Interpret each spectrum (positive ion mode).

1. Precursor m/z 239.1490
large (>33%): m/z 89.0598 [C4H9O2+ (*CCOCCO)]
medium (8-33%): m/z 133.0864 [C6H13O3+ (*CCOCCOCCO)] 192.9119 210.9211
small (<8%): m/z 57.0703 95.0857 174.9007 203.8816 206.8897 219.8750 224.8997 229.9055 234.8841 239.1497 [precursor]
What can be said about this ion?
Likely pentaethylene glycol, OCCOCCOCCOCCOCCO (C10H22O6, [M+H]+). Likely class: Organooxygen compounds. RT 7.4 min.
Candidates for C10H22O6 [M+H]+, with the chance of each: pentaethylene glycol, OCCOCCOCCOCCOCCO 0.85; not listed 0.15

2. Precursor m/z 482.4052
large (>33%): m/z 89.0599 133.0860 283.1753 [C12H27O7+]
medium (8-33%): m/z 177.1125
small (<8%): m/z 104.1069 195.1233 239.1489 341.3061
Best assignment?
Likely formula C25H52O7 ([M+NH4]+, ion C25H56NO7+). Likely class: Organooxygen compounds. RT 7.3 min.
Candidates for C25H52O7 [M+NH4]+, with the chance of each: CCCCCCCCCCCCCOCCOCCOCCOCCOCCOCCO 0.27; CCCCCCCCCCCC(C)OCCOCCOCCOCCOCCOCCO (in silico) 0.08; not listed 0.65

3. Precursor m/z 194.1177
large (>33%): m/z 135.0442 [C8H7O2+] 194.1176 [precursor]
medium (8-33%): m/z 58.0657 [C3H8N+]
small (<8%): m/z 107.0488 136.0470 148.9774 188.9252
What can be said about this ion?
[M]+ of C11H16NO2; best candidate, uncertain: (4-carboxyphenyl)methyl-trimethylazanium, C[N+](C)(C)Cc1ccc(C(=O)O)cc1. RT 7.6 min.
Candidates for C11H16NO2 [M]+, with the chance of each: (4-carboxyphenyl)methyl-trimethylazanium, C[N+](C)(C)Cc1ccc(C(=O)O)cc1 0.58; (3-carboxyphenyl)methyl-trimethylazanium, C[N+](C)(C)Cc1cccc(C(=O)O)c1 0.06; not listed 0.36

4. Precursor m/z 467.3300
large (>33%): m/z 159.0921 [C10H11N2+] 188.0708 [C11H10NO2+]
medium (8-33%): m/z 146.0606 [C9H8NO+] 184.0742 205.0972 [C11H13N2O2+]
small (<8%): m/z 81.0701 86.0963 91.9314 130.0652 [C9H8N+] 144.0810 184.0892 189.0739 345.0857 367.4371 379.3936 393.1577 421.3246
What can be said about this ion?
Tentatively the lipid FA 18:2 amide of tryptophan (C29H42N2O3, [M+H]+). RT 7.6 min.

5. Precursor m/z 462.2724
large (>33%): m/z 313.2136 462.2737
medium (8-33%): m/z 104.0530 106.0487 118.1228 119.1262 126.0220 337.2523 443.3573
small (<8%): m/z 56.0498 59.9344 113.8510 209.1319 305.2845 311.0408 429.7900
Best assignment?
Small ions: 118.1228 C6H16NO+, 56.0498 C3H6N+. RT 7.5 min.

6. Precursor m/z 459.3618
large (>33%): m/z 104.0530 [C4H10NS+] 118.1228 [C6H16NO+] 441.3517 [C25H49N2O2S+]
medium (8-33%): m/z 56.0500 [C3H6N+] 83.0858 [C6H11+] 100.1122 [C6H14N+] 128.1071 [C7H14NO+] 231.1529 [C11H23N2OS+]
small (<8%): m/z 55.0549 [C4H7+] 61.0112 [C2H5S+] 423.3414 442.3542
Which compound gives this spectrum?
Likely formula C25H50N2O3S ([M+H]+, ion C25H51N2O3S+). Likely class: Carboxylic acids and derivatives. RT 7.5 min.
Candidates for C25H50N2O3S [M+H]+, with the chance of each: CCCCCCCCCCCCCC(=O)NC(CCSC)C(=O)NC(CO)CC(C)C (in silico) 0.10; not listed 0.90

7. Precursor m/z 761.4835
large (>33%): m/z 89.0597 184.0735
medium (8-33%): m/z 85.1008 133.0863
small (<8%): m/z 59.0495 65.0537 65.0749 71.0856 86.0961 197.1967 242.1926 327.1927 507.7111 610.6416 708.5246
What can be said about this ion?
Small ions: 133.0863 C6H13O3+, 89.0597 C4H9O2+, 86.0961 C5H12N+, 85.1008 C6H13+, 71.0856 C5H11+, 59.0495 C3H7O+. RT 7.6 min.

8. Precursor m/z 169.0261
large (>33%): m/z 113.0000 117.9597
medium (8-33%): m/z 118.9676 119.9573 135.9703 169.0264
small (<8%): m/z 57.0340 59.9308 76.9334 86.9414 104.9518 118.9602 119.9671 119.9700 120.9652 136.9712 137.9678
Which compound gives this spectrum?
Composition C4H10O5P+; not identified further. This scan alone may not settle the call. RT 7.7 min.

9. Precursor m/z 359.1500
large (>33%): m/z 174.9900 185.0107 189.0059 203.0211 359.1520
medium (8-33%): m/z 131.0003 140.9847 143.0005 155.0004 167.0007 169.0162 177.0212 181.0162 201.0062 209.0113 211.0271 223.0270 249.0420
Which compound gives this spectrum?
Reads as metal adduct ion. RT 7.4 min.

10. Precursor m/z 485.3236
large (>33%): m/z 187.0366 [C9H8NaO3+] 321.2766 [C19H38NaO2+] 485.3248 [precursor]
small (<8%): m/z 50.9257 88.1033 138.0683 188.0405 193.9818 245.8903 255.9321 321.3141 322.2830 407.8728 409.0516 477.7820
What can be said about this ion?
Ion formula probably C28H46NaO5+. RT 7.5 min.

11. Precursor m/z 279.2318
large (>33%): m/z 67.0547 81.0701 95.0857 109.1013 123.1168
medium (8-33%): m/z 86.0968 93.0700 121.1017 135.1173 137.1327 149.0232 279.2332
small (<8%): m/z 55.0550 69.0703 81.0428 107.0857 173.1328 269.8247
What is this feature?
Small ions: 137.1327 C10H17+, 135.1173 C10H15+, 123.1168 C9H15+, 121.1017 C9H13+, 109.1013 C8H13+, 107.0857 C8H11+, 95.0857 C7H11+, 93.0700 C7H9+, 86.0968 C5H12N+, 81.0701 C6H9+, 69.0703 C5H9+, 67.0547 C5H7+. RT 7.6 min.

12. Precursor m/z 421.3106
large (>33%): m/z 165.0913 [C10H13O2+]
medium (8-33%): m/z 136.0760 182.0822 201.1635 [C15H21+] 205.1231 [C13H17O2+] 421.3148 [precursor]
small (<8%): m/z 81.0703 [C6H9+] 95.0855 [C7H11+] 123.0440 [C7H7O2+] 130.9334 147.1171 [C11H15+] 155.0103 165.0551 290.2697
What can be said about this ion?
Ion formula probably C29H41O2+. This scan alone may not settle the call. RT 7.3 min.
Candidates, with the chance of each: CC(C)=CCCC(C)=CC=CC(C)=CC=CC1(C)CCc2c(C)c(O)c(C)c(C)c2O1 as [M+H]+ 0.12; COc1cc(C)c(OC)c(CC=C(C)CC(O)C=C(C)CCC=C(C)C(O)CC=C(C)C)c1 as [M+H-2H2O]+ (in silico) 0.03; not listed 0.85

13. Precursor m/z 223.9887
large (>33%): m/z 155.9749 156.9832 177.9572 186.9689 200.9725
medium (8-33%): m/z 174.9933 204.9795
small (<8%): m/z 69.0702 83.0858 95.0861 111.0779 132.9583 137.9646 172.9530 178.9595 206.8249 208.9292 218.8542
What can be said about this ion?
Reads as inorganic or metal-containing ion. RT 7.6 min.

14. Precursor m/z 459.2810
large (>33%): m/z 89.0599 [C4H9O2+] 133.0860 [C6H13O3+]
medium (8-33%): m/z 177.1119 [C8H17O4+]
small (<8%): m/z 71.9343 87.0440 [C4H7O2+] 117.9599 165.0908 [C10H13O2+] 176.1843 230.0821 405.2224 459.2776 [precursor]
Best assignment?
[M+H]+ of C20H42O11; best candidate, uncertain: decaethylene glycol, OCCOCCOCCOCCOCCOCCOCCOCCOCCOCCO. Likely class: Organooxygen compounds. RT 7.3 min.
Candidates for C20H42O11 [M+H]+, with the chance of each: decaethylene glycol, OCCOCCOCCOCCOCCOCCOCCOCCOCCOCCO 0.55; not listed 0.45

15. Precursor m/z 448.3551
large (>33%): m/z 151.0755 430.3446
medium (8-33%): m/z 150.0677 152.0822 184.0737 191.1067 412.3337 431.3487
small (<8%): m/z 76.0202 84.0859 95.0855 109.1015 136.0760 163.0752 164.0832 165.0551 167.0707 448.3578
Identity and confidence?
Precursor loses H2O to 430.3446, 2 H2O to 412.3337. Tentative formulas, best first: C24H51NO4P+ 0.60; C26H46N3O3+ 0.11. The first would be C24H50NO4P as [M+H]+. If C24H51NO4P+: peaks explained: 430.3446 C24H49NO3P+, 184.0737 C5H15NO4P+, 136.0760 C8H10NO+. RT 7.5 min.

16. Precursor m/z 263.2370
large (>33%): m/z 67.0545 [C5H7+] 81.0701 [C6H9+] 95.0855 [C7H11+] 245.2266 [C18H29+] 263.2369 [precursor]
medium (8-33%): m/z 57.0703 [C4H9+] 93.0702 [C7H9+] 105.0702 [C8H9+] 107.0858 [C8H11+] 109.1014 [C8H13+] 121.1014 [C9H13+] 123.1168 [C9H15+] 133.1013 [C10H13+] 135.1171 [C10H15+] 147.1163 [C11H15+] 161.1321 [C12H17+] 163.1487 [C12H19+] 175.1482 [C13H19+]
Which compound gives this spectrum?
Composition C18H31O+; not identified further. Likely class: Fatty Acyls. RT 7.5 min.

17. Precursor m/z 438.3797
large (>33%): m/z 89.0599 133.0861 239.1490 [C10H23O6+]
medium (8-33%): m/z 113.0001 151.0968 [C6H15O4+] 169.0263 177.1124 266.2845
small (<8%): m/z 83.0860 87.0444 123.0446 195.1229
Which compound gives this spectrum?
Likely formula C23H48O6 ([M+NH4]+, ion C23H52NO6+). Likely class: Organooxygen compounds. RT 7.4 min.
Candidates for C23H48O6 [M+NH4]+, with the chance of each: 2-[2-[2-[2-(2-tridecoxyethoxy)ethoxy]ethoxy]ethoxy]ethanol, CCCCCCCCCCCCCOCCOCCOCCOCCOCCO 0.13; CCCCCCCCCCCC(C)OCCOCCOCCOCCOCCO (in silico) 0.08; CCCCCCCC(CCCCC)OCCOCCOCCOCCOCCO 0.03; not listed 0.76

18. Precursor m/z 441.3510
large (>33%): m/z 104.0529 [C4H10NS+] 441.3512 [precursor]
medium (8-33%): m/z 56.0500 [C3H6N+] 128.1071 [C7H14NO+] 151.0756 [C9H11O2+] 191.1072 [C12H15O2+] 231.1529 [C11H23N2OS+]
small (<8%): m/z 57.0704 61.0111 [C2H5S+] 81.0700 95.0858 [C7H11+] 107.0858 109.1011 135.0804 161.1328 189.0912 [C12H13O2+] 393.3473 423.3413
Annotation?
Ion formula probably C25H49N2O2S+. Another ion of the same compound would help confirm this. RT 7.5 min.

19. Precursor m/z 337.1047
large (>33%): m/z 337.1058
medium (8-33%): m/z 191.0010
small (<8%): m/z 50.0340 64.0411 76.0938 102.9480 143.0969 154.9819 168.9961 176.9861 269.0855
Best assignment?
Ion formula probably C18H18NaO5+. This scan alone may not settle the call. RT 7.7 min.

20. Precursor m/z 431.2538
large (>33%): m/z 151.0756 [C9H11O2+] 431.2534 [precursor]
medium (8-33%): m/z 165.0911 [C10H13O2+]
small (<8%): m/z 64.9052 118.9669 169.0269 174.8190 182.1012 236.7802 327.3597
What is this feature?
Ion formula probably C24H35N2O5+. RT 7.6 min.
Candidates for C24H34N2O5 [M+H]+, with the chance of each: COc1ccc(CCN(C)CCCNC(=O)Cc2ccc(OC)c(OC)c2)cc1OC 0.05; COc1ccc(CN2CCN(Cc3ccc(OC)c(OC)c3)C(CCO)C2)cc1OC (in silico) 0.05; not listed 0.90

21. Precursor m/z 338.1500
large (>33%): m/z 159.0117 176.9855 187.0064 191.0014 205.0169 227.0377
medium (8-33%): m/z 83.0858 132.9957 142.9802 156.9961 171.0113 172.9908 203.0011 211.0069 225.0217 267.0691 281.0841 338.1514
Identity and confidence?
Small ions: 83.0858 C6H11+. RT 7.5 min.

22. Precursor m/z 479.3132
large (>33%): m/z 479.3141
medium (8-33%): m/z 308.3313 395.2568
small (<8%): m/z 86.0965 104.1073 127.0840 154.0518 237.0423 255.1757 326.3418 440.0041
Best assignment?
Small ions: 104.1073 C5H14NO+, 86.0965 C5H12N+. RT 7.3 min.

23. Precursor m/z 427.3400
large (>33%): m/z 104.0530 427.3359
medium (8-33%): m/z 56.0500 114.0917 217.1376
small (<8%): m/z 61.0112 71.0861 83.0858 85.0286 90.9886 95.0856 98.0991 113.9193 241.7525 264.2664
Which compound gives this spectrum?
Small ions: 114.0917 C6H12NO+, 95.0856 C7H11+, 85.0286 C4H5O2+, 56.0500 C3H6N+. RT 7.3 min.

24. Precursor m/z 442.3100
large (>33%): m/z 104.0530 [C4H10NS+] 151.0755 [C9H11O2+] 191.1069 [C12H15O2+]
medium (8-33%): m/z 56.0500 [C3H6N+] 81.0701 [C6H9+] 95.0856 [C7H11+] 107.0857 [C8H11+] 109.1013 [C8H13+] 121.1014 [C9H13+] 128.1070 [C7H14NO+] 150.0681 [C9H10O2+•] 152.0797 189.0914 [C12H13O2+] 231.1528 [C11H23N2OS+] 442.3034
small (<8%): m/z 177.0913 [C11H13O2+] 203.1071 [C13H15O2+] 205.1224 [C13H17O2+]
Identity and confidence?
Ion formula probably C23H44N3O3S+. Another ion of the same compound would help confirm this. RT 7.6 min.

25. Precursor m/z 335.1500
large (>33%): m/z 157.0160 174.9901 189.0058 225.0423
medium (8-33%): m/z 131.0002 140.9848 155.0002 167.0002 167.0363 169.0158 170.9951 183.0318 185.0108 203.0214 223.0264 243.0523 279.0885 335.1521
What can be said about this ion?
Likely nickel adduct ion: NiC16H27N3O+. RT 7.4 min.

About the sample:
Species: Mus musculus
Instrument: Q Exactive
Study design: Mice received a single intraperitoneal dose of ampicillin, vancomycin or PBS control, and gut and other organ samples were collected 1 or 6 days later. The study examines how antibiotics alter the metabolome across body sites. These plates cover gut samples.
Extract: methanol-water (1:1)
Method: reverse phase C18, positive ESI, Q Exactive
Material: colon
Dataset: ABX 3D Mouse Plates 1-16
